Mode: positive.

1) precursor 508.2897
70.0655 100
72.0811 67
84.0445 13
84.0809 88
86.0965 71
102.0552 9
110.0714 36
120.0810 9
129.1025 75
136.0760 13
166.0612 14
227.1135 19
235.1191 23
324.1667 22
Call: Small ions: 136.0760 C8H10NO+, 120.0810 C8H10N+, 110.0714 C5H8N3+, 102.0552 C4H8NO2+, 86.0965 C5H12N+, 84.0809 C5H10N+, 84.0445 C4H6NO+, 72.0811 C4H10N+, 70.0655 C4H8N+. Retention time: 124 s.

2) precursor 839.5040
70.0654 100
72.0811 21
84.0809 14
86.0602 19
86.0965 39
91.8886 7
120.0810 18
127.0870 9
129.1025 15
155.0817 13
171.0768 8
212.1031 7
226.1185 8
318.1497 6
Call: Small ions: 171.0768 C7H11N2O3+, 155.0817 C7H11N2O2+, 127.0870 C6H11N2O+, 120.0810 C8H10N+, 86.0965 C5H12N+, 86.0602 C4H8NO+, 84.0809 C5H10N+, 72.0811 C4H10N+, 70.0654 C4H8N+. Retention time: 180 s.

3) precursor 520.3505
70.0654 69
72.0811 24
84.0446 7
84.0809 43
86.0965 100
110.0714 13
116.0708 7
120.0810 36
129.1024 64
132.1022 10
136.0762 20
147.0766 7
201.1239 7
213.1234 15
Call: Small ions: 147.0766 C5H11N2O3+, 136.0762 C8H10NO+, 132.1022 C6H14NO2+, 120.0810 C8H10N+, 116.0708 C5H10NO2+, 110.0714 C5H8N3+, 86.0965 C5H12N+, 84.0809 C5H10N+, 84.0446 C4H6NO+, 72.0811 C4H10N+, 70.0654 C4H8N+. Retention time: 169 s.

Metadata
Source: Bacteroides uniformis
MS platform: Q Exactive
Preparation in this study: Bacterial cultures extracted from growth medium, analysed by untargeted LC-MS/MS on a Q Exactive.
Sample metadata: time: 0 h; treatment: no bile acids (control); strain: G000154205 | Bacteroides_uniformis_AO9; material: bacterial culture
Study: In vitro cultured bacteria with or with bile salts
Keywords: Bile acids, Mono-culture
MassIVE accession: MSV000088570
